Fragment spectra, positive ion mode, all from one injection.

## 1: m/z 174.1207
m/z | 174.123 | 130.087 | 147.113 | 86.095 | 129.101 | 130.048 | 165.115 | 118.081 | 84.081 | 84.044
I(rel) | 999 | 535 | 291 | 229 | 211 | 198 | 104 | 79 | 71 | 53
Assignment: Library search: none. Formula: undetermined. Retention 0.9 min.

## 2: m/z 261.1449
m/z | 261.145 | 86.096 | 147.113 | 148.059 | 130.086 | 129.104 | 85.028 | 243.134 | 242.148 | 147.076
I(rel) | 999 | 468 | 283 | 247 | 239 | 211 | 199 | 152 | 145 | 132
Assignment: Ion C11H21N2O5+, likely [M+H]+ of C11H20N2O5; structure open. A better scan would help confirm this. Retention 0.9 min.
Fragment ions: 85.028 C4H5O2+; 86.096 C5H12N+; 130.086 C6H12NO2+; 147.076 C5H11N2O3+; 147.113 C6H15N2O2+; 243.134 C11H19N2O4+; 261.145 C11H21N2O5+ (precursor)

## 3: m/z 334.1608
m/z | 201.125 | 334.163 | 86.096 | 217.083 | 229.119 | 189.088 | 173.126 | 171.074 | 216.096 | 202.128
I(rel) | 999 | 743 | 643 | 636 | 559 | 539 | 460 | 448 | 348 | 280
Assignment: Ion formula probably C13H24N3O7+. A better scan would help confirm this. Retention 0.9 min.

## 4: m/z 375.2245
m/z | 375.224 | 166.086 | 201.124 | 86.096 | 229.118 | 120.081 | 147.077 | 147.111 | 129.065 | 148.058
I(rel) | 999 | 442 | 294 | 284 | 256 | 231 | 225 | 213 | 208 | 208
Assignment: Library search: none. Formula: undetermined. Fragments with one fitting formula: 120.081 C8H10N+, 86.096 C5H12N+. Commonly read as 120.081 (phenylalanine immonium), 86.096 (leucine or isoleucine immonium), though other structures fit. Retention 0.9 min.

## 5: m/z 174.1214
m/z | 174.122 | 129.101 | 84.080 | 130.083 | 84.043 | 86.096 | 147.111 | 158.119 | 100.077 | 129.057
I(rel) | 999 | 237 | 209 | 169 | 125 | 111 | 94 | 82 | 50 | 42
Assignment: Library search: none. Formula: undetermined. Precursor loses HCN to 147.111, CH3NO to 129.101. Fragments with one fitting formula: 86.096 C5H12N+. Commonly read as 86.096 (leucine or isoleucine immonium), though other structures fit. Retention 1.0 min.

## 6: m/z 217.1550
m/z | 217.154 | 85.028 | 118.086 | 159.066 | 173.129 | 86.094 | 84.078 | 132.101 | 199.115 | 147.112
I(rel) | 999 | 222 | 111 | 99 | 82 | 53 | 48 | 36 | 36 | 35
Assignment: Ion formula probably C10H21N2O3+. Retention 1.0 min.
Fragment ions: 85.028 C4H5O2+; 118.086 C5H12NO2+; 173.129 C8H17N2O2+; 217.154 C10H21N2O3+ (precursor)

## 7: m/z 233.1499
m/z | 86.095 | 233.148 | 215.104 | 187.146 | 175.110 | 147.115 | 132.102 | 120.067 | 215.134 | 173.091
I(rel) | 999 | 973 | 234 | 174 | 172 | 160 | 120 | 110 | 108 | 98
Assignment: The ion is C10H21N2O4+. A better scan would help confirm this. Retention 1.0 min.

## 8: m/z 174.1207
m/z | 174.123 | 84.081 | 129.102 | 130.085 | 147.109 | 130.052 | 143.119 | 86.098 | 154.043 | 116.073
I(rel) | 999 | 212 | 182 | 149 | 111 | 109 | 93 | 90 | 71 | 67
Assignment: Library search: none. Formula: undetermined. Precursor loses HCN to 147.109. Retention 1.0 min.

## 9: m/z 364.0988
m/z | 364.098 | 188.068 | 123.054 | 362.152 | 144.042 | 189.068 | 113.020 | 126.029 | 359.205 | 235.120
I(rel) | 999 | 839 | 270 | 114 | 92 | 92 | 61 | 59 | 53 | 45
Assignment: Ion C12H18N3O10+, likely [M+H]+ of C12H17N3O10; structure open. Class: Organooxygen compounds. A better scan would help confirm this. Retention 1.0 min.
Chance of each structure for C12H17N3O10 [M+H]+: O=C(O)C1OC(OCCn2c([N+](=O)[O-])cnc2CO)C(O)C(O)C1O (0.43); O=C(O)C1OC(OCc2ncc([N+](=O)[O-])n2CCO)C(O)C(O)C1O (in silico) (0.07); something else (0.50)
Fragment ions: 126.029 C4H4N3O2+; 364.098 C12H18N3O10+ (precursor)

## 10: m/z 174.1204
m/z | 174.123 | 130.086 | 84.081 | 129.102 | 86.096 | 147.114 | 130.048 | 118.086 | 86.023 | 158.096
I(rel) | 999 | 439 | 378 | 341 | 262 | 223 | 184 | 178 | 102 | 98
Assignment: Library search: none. Formula: undetermined. Retention 1.0 min.

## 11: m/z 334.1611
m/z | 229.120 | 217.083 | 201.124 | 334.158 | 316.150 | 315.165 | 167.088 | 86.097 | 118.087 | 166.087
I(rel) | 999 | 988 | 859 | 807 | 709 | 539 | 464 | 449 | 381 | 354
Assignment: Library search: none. Formula: undetermined. Precursor loses H2O to 316.150. Fragments with one fitting formula: 86.097 C5H12N+. Commonly read as 86.097 (leucine or isoleucine immonium), though other structures fit. Retention 1.0 min.

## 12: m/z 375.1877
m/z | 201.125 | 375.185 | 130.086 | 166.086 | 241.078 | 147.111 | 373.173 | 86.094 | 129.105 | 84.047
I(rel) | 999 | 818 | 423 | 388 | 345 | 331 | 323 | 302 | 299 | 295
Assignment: Ion formula probably C15H27N4O7+. A better scan would help confirm this. Retention 1.0 min.

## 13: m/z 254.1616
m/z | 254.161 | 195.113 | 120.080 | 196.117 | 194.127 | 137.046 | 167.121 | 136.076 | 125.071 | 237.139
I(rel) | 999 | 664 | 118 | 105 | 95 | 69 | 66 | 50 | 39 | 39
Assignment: Tentatively Verpacamide A, NC(N)=NCCCC1NC(=O)C2CCCN2C1=O or a related isomer (C11H19N5O2, [M+H]+). Class: Carboxylic acids and derivatives. Retention 1.0 min.
Chance of each structure for C11H19N5O2 [M+H]+: Verpacamide A, NC(N)=NCCCC1NC(=O)C2CCCN2C1=O (0.54); something else (0.46)
Fragment ions: 120.080 C8H10N+; 125.071 C6H9N2O+; 136.076 C8H10NO+; 137.046 C5H5N4O+; 195.113 C10H15N2O2+; 254.161 C11H20N5O2+ (precursor)

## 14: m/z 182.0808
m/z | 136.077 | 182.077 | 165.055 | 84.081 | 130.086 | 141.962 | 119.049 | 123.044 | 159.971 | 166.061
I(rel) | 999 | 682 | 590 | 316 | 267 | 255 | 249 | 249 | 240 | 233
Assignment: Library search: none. Formula: undetermined. Precursor loses NH3 to 165.055. Fragments with one fitting formula: 123.044 C7H7O2+, 84.081 C5H10N+. Commonly read as 84.081 (lysine or pipecolate immonium), though other structures fit. Retention 1.0 min.

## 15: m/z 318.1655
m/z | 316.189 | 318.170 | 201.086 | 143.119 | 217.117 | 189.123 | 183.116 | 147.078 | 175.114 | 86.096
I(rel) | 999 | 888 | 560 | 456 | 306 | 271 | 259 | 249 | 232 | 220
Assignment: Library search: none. Formula: undetermined. Precursor loses C5H7NO3 to 189.123. Retention 1.0 min.

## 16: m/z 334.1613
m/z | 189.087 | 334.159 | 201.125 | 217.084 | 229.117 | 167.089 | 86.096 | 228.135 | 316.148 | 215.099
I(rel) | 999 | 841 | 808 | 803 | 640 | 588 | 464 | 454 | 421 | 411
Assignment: Ion formula probably C13H24N3O7+. A better scan would help confirm this. Retention 1.0 min.

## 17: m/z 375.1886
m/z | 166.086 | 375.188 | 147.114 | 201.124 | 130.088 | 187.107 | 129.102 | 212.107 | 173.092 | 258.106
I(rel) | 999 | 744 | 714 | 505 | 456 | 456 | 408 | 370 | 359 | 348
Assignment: Ion formula probably C15H27N4O7+. A better scan would help confirm this. Retention 1.0 min.

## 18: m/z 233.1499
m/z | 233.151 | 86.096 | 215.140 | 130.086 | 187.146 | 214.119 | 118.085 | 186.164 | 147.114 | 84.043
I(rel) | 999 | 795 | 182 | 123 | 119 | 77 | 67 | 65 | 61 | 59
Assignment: Ion C10H21N2O4+, likely [M+H]+ of C10H20N2O4; structure open. Class: Carboxylic acids and derivatives. A better scan would help confirm this. Retention 1.0 min.
Fragment ions: 86.096 C5H12N+; 130.086 C6H12NO2+; 147.114 C6H15N2O2+; 233.151 C10H21N2O4+ (precursor)

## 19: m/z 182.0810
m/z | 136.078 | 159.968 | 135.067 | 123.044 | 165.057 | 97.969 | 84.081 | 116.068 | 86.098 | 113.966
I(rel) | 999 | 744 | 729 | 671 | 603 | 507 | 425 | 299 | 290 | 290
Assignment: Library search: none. Formula: undetermined. Fragments with one fitting formula: 135.067 C6H7N4+, 123.044 C7H7O2+. Retention 1.0 min.

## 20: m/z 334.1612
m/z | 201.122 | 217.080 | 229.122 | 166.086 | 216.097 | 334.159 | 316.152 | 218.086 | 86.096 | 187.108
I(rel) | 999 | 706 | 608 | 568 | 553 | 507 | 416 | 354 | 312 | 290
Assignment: Ion formula probably C13H24N3O7+. A better scan would help confirm this. Retention 1.0 min.

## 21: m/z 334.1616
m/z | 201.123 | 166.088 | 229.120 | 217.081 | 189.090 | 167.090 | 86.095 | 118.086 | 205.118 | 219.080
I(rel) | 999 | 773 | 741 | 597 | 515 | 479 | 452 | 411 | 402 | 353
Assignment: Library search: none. Formula: undetermined. Fragments with one fitting formula: 118.086 C5H12NO2+. Retention 1.1 min.

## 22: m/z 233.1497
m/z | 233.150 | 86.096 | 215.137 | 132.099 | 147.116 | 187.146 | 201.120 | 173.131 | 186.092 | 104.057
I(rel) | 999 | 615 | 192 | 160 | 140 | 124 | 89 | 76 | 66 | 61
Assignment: Ion C10H21N2O4+, likely [M+H]+ of C10H20N2O4; structure open. Retention 1.1 min.

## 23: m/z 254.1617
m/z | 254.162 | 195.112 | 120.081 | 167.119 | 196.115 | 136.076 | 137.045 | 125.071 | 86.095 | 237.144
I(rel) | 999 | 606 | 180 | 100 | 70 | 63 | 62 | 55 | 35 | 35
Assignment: Ion C11H20N5O2+, likely [M+H]+ of C11H19N5O2; structure open. A better scan would help confirm this. Retention 1.1 min.
Chance of each structure for C11H19N5O2 [M+H]+: Verpacamide A, NC(N)=NCCCC1NC(=O)C2CCCN2C1=O (0.45); something else (0.55)
Fragment ions: 120.081 C8H10N+; 125.071 C6H9N2O+; 136.076 C8H10NO+; 137.045 C5H5N4O+; 195.112 C10H15N2O2+; 254.162 C11H20N5O2+ (precursor)

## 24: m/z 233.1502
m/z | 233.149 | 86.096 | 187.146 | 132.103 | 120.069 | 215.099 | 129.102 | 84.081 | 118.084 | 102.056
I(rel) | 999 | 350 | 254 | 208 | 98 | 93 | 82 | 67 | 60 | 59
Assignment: The ion is C10H21N2O4+. A better scan would help confirm this. Retention 1.1 min.

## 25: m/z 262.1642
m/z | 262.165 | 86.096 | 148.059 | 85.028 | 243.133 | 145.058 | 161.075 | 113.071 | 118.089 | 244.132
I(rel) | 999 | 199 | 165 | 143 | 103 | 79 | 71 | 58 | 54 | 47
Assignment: Ion formula probably C12H24NO5+. A better scan would help confirm this. Retention 1.1 min.

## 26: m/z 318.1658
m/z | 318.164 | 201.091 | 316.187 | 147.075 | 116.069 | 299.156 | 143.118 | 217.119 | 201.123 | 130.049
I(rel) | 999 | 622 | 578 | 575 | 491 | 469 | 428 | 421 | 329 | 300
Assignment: Ion formula probably C13H24N3O6+. A better scan would help confirm this. Retention 1.1 min.

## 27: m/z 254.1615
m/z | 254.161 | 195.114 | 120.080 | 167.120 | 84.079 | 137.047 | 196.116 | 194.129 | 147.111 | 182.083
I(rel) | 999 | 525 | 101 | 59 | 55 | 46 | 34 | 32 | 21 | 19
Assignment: Tentatively Verpacamide A, NC(N)=NCCCC1NC(=O)C2CCCN2C1=O or a related isomer (C11H19N5O2, [M+H]+). A better scan would help confirm this. Retention 1.1 min.
Chance of each structure for C11H19N5O2 [M+H]+: Verpacamide A, NC(N)=NCCCC1NC(=O)C2CCCN2C1=O (0.51); something else (0.49)
Fragment ions: 194.129 C10H16N3O+; 195.114 C10H15N2O2+; 254.161 C11H20N5O2+ (precursor)

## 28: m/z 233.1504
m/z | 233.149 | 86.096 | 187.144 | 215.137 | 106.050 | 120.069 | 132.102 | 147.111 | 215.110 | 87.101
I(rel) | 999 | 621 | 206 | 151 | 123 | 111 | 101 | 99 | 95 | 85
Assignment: Ion C10H21N2O4+, likely [M+H]+ of C10H20N2O4; structure open. Class: Carboxylic acids and derivatives. A better scan would help confirm this. Retention 1.1 min.
Chance of each structure for C10H20N2O4 [M+H]+: 2-[(3-amino-2-hydroxybutanoyl)amino]-4-methylpentanoic acid, CC(C)CC(NC(=O)C(O)C(C)N)C(=O)O (0.12); Threonylleucine, CC(C)CC(NC(=O)C(N)C(C)O)C(=O)O (0.04); COC(CN)C(=O)NC(CC(C)C)C(=O)O (0.03); something else (0.81)
Fragment ions: 86.096 C5H12N+; 106.050 C3H8NO3+; 120.069 C7H8N2+•; 132.102 C6H14NO2+; 187.144 C9H19N2O2+; 233.149 C10H21N2O4+ (precursor)

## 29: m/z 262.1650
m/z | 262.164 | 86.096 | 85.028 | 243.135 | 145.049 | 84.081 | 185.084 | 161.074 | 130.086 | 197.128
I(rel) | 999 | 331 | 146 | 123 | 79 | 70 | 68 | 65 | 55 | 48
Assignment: Ion C12H24NO5+, likely [M+H]+ of C12H23NO5; structure open. A better scan would help confirm this. Retention 1.1 min.
Fragment ions: 84.081 C5H10N+; 85.028 C4H5O2+; 86.096 C5H12N+; 130.086 C6H12NO2+; 145.049 C6H9O4+; 262.164 C12H24NO5+ (precursor)

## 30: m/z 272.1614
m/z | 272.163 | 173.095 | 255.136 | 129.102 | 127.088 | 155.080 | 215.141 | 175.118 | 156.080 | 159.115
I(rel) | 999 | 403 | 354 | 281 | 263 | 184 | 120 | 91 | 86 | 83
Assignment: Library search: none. Formula: undetermined. Precursor loses NH3 to 255.136. Fragments with one fitting formula: 129.102 C6H13N2O+. Retention 1.1 min.

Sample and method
Source: Mus musculus
MS platform: maXis
Material: feces
Treatment: high-fat diet
Time: 11 months
Health: NASH, obesity, HCC, ABX
Strain: C57Bl/6
Extract: ethanol-water (9:1)
Method: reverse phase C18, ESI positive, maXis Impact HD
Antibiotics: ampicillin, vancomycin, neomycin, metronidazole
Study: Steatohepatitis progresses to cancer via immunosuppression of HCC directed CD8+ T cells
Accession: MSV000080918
